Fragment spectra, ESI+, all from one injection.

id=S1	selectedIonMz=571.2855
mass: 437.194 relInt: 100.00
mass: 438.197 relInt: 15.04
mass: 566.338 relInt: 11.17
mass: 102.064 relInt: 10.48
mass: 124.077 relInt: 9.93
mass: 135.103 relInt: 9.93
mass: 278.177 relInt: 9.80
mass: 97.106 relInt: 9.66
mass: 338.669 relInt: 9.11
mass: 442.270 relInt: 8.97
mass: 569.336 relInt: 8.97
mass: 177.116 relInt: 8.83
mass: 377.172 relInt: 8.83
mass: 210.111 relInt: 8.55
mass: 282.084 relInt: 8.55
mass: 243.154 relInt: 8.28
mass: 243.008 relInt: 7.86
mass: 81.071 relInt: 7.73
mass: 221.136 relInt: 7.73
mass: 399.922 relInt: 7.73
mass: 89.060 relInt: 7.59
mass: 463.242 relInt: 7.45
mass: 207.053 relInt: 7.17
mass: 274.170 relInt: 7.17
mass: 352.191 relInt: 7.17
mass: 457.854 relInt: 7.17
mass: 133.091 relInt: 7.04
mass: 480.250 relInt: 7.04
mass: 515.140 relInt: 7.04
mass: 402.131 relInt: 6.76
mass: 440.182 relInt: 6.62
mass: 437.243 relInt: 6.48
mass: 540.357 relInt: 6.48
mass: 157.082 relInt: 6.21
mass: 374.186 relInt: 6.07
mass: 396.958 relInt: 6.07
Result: Fragments with one fitting formula: 89.060 C4H9O2+, 81.071 C6H9+. No formula scored well. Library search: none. tR 323 s.

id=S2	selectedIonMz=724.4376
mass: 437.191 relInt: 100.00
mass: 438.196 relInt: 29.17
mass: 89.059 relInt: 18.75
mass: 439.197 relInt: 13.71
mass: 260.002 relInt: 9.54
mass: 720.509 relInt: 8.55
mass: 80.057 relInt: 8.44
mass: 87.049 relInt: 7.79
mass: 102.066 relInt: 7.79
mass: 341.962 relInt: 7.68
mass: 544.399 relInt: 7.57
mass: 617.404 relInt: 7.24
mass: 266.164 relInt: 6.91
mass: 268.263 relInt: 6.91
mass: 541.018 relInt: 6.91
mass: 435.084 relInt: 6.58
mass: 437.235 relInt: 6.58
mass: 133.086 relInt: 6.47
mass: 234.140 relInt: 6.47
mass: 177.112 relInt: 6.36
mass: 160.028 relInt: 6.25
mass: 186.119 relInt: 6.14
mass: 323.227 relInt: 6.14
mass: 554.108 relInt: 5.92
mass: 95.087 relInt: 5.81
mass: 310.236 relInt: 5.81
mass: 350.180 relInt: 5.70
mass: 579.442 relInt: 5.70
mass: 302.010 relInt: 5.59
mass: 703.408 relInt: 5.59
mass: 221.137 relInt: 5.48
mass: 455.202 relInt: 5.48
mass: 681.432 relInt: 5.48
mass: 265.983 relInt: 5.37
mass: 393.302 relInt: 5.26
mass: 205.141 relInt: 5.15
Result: Fragments with one fitting formula: 95.087 C7H11+, 89.059 C4H9O2+. Commonly read as 89.059 (polyethylene glycol unit), though other structures fit. Candidate ion formulas, none certain: C35H67NO12P+ (score 0.14, explains 79%). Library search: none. tR 324 s.

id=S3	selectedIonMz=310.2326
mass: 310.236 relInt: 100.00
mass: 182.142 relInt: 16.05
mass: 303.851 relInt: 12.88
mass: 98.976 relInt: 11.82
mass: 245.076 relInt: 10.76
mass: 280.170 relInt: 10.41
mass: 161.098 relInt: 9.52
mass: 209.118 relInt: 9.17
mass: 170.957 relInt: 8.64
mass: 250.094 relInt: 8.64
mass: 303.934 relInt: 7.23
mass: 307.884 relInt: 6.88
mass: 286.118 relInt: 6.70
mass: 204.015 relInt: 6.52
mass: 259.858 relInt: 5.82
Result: The ion is C16H33NNaO3+. Another ion of the same compound would help confirm this. tR 324 s.

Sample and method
Source given for the study: Homo sapiens
Instrument: maXis
Preparation in this study: Products extracted in 50:50 ethanol/water, dried, resuspended with internal standards (fluconazole, amitriptyline); UPLC C18 column, maXis Q-TOF, positive ESI, data-dependent MS/MS, m/z 80-2000.
Sample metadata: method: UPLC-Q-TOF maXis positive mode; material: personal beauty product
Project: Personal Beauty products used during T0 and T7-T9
